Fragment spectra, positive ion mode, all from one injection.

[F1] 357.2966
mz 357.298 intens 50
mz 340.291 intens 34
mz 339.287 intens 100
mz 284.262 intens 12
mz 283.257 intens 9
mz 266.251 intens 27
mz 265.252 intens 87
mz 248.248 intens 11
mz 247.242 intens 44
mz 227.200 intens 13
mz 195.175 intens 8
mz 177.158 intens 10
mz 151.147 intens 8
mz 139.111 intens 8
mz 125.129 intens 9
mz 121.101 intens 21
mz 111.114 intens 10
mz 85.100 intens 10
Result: Likely formula C21H40O4 ([M+H]+, ion C21H41O4+). This scan alone may not settle the call. Estimated probability 0.76. Retention 7.3 min.
Peak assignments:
  357.298 C21H41O4+ (precursor)
  339.287 C21H39O3+ (H2O lost)
  265.252 C18H33O+ (C3H8O3 lost)
  247.242 C18H31+
  227.200 C14H27O2+
  195.175 C13H23O+
  151.147 C11H19+
  139.111 C9H15O+
  121.101 C9H13+
  85.100 C6H13+

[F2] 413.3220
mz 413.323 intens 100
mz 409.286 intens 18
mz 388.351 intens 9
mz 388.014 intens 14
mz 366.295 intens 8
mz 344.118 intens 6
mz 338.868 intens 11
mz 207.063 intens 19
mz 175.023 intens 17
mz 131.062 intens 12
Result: The ion is C22H46NaO5+. This ion alone may not settle the call. Retention 7.4 min.

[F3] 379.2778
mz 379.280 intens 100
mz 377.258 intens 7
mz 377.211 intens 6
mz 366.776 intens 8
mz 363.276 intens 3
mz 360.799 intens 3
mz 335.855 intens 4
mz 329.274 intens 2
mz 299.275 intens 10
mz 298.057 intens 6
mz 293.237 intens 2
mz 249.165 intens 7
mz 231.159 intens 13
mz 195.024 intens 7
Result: Ion formula probably C21H40NaO4+. This ion alone may not settle the call. Retention 7.4 min.

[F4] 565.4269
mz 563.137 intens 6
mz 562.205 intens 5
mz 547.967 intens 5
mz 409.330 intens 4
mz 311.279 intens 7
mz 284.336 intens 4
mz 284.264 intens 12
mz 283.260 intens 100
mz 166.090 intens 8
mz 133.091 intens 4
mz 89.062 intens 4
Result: Ion formula probably C30H61O9+. This scan alone may not settle the call. Much of the strong signal is not assigned to this ion. Retention 7.6 min.

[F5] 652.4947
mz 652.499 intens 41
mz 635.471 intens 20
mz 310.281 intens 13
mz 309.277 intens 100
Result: [M+NH4]+ of C34H66O10; a weak lead is CCCCCCCCC=CCCCCCCCC(=O)OCCOCCOCCOCCOCCOCCOCCOCCO or something close to it. Likely class: Fatty Acyls. Estimated probability 0.58. Retention 7.7 min.
Peak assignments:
  652.499 C34H70NO10+ (precursor)
  635.471 C34H67O10+ (NH3 lost)
  309.277 C20H37O2+
Structure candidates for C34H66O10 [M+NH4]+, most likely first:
  0.58 CCCCCCCCC=CCCCCCCCC(=O)OCCOCCOCCOCCOCCOCCOCCOCCO
  0.42 none of these

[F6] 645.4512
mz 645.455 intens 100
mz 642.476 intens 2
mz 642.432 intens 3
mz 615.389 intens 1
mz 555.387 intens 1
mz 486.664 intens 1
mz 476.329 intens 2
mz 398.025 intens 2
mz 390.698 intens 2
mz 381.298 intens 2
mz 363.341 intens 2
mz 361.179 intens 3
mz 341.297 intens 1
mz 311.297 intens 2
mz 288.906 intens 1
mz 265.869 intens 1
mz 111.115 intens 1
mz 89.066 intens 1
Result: Ion formula probably C33H66NaO10+. This ion alone may not settle the call. Retention 7.8 min.

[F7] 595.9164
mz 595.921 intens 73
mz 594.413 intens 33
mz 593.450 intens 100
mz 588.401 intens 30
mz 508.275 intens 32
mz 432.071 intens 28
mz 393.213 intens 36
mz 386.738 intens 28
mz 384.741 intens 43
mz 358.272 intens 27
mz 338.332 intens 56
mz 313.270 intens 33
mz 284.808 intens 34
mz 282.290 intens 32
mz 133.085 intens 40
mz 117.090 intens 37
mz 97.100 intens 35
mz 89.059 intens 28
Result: Fragments with one fitting formula: 97.100 C7H13+, 89.059 C4H9O2+. Retention 8.2 min.

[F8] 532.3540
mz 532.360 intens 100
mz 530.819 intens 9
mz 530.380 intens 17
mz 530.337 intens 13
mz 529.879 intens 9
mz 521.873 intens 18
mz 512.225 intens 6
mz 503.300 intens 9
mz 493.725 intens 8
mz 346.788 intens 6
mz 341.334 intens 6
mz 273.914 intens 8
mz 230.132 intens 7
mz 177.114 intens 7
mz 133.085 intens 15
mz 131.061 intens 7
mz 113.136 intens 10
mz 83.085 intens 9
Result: Fragments with one fitting formula: 83.085 C6H11+. Retention 8.3 min.

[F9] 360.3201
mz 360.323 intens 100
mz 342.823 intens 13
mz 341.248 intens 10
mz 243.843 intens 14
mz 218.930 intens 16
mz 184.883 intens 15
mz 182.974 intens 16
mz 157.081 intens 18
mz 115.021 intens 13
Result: Ion formula probably C22H43NNaO+. This ion alone may not settle the call. Retention 8.4 min.

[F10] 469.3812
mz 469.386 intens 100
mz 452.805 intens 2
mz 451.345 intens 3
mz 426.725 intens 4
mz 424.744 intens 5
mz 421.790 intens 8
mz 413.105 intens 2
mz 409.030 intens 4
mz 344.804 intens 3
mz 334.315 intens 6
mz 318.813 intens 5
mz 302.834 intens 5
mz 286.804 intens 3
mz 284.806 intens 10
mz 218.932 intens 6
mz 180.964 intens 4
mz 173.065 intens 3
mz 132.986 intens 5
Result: Ion formula probably C26H54NaO5+. This ion alone may not settle the call. Retention 8.5 min.

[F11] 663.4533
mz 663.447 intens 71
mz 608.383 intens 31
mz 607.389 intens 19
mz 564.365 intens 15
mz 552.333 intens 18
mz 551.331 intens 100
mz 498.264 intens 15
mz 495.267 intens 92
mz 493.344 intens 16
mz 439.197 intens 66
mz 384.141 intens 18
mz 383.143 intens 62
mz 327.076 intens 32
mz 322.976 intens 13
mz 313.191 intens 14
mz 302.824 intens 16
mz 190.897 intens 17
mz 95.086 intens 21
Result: [M+H]+ of C42H63O4P; a weak lead is Tris(2,4-di-tert-butylphenyl)phosphate, CC(C)(C)c1ccc(OP(=O)(Oc2ccc(C(C)(C)C)cc2C(C)(C)C)Oc2ccc(C(C)(C)C)cc2C(C)(C)C)c(C(C)(C)C)c1 or something close to it. Estimated probability 0.56. Retention 9.0 min.
Peak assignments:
  663.447 C42H64O4P+ (precursor)
  607.389 C38H56O4P+ (C4H8 lost)
  551.331 C34H48O4P+
  495.267 C30H40O4P+
  493.344 C29H50O4P+
  383.143 C22H24O4P+
  327.076 C18H16O4P+
  313.191 C17H30O3P+
  95.086 C7H11+
Structure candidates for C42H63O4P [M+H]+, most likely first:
  0.45 Tris(2,4-di-tert-butylphenyl)phosphate, CC(C)(C)c1ccc(OP(=O)(Oc2ccc(C(C)(C)C)cc2C(C)(C)C)Oc2ccc(C(C)(C)C)cc2C(C)(C)C)c(C(C)(C)C)c1
  0.55 none of these

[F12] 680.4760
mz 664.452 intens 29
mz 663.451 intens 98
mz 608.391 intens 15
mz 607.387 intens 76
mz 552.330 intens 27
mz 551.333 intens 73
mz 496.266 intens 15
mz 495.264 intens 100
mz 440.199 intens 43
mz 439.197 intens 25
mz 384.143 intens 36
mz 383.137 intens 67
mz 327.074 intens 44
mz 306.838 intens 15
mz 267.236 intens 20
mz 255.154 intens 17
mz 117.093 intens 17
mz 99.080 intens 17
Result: Ion formula probably C42H67NO4P+. This ion alone may not settle the call. Estimated probability 0.73. Retention 9.0 min.
Peak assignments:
  663.451 C42H64O4P+ (NH3 lost)
  607.387 C38H56O4P+ (C4H11N lost)
  552.330 C33H47NO4P+
  551.333 C34H48O4P+
  495.264 C30H40O4P+
  440.199 C25H31NO4P+
  383.137 C22H24O4P+
  99.080 C6H11O+

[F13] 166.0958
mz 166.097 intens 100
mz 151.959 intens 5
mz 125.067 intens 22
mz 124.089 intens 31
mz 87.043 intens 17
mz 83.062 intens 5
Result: Ion formula probably C8H12N3O+. This scan alone may not settle the call. Retention 9.2 min.

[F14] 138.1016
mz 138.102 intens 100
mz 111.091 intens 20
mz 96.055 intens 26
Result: Likely formula C7H11N3 ([M+H]+, ion C7H12N3+). This scan alone may not settle the call. Estimated probability 0.80. Retention 9.5 min.
Peak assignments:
  138.102 C7H12N3+ (precursor)
  111.091 C6H11N2+ (HCN lost)
  96.055 C4H6N3+ (C3H6 lost)

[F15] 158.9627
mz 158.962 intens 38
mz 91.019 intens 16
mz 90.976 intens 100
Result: Reads as salt cluster ion (C2H2O4Na3+). This scan alone may not settle the call. Estimated probability 0.93. Retention 9.8 min.

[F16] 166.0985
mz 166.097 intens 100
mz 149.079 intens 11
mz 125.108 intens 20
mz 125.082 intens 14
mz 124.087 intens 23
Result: The ion is C8H12N3O+. This scan alone may not settle the call. Estimated probability 0.92. Retention 9.9 min.
Peak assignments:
  166.097 C8H12N3O+ (precursor)
  124.087 C6H10N3+ (C2H2O lost)

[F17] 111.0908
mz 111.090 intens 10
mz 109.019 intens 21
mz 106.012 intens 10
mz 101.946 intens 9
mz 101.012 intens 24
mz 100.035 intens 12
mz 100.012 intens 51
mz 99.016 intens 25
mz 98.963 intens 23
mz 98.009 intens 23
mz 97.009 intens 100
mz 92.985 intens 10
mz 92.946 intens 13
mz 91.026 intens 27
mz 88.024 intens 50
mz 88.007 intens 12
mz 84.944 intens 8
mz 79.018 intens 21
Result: Ion formula probably C6H11N2+. Much of the strong signal is not assigned to this ion. Retention 10.0 min.

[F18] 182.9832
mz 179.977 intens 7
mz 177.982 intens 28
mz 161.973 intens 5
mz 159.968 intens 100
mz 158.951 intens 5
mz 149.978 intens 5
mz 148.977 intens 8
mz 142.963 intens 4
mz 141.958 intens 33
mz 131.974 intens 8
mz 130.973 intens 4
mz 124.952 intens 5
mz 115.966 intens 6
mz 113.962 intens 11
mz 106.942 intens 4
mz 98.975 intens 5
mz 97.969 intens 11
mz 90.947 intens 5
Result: Likely inorganic or metal-containing ion. Estimated probability 0.80. Retention 10.0 min.

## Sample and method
Organism or sample type: Homo sapiens
MS platform: maXis
Study design: Skin swabs from healthy women were analysed by LC-MS/MS to study chemical changes on facial skin relevant to a beauty product. Samples come from several skin sites (A and B series, sites 01-03) across panelists and plates, with blanks and a reference personal care product.
Extract: ethanol-water 1:1
Method: C18 reverse phase, ESI positive, maXis
Material: facial skin swab
Clinical group: healthy
Study: Shiseido skin samples
Accession: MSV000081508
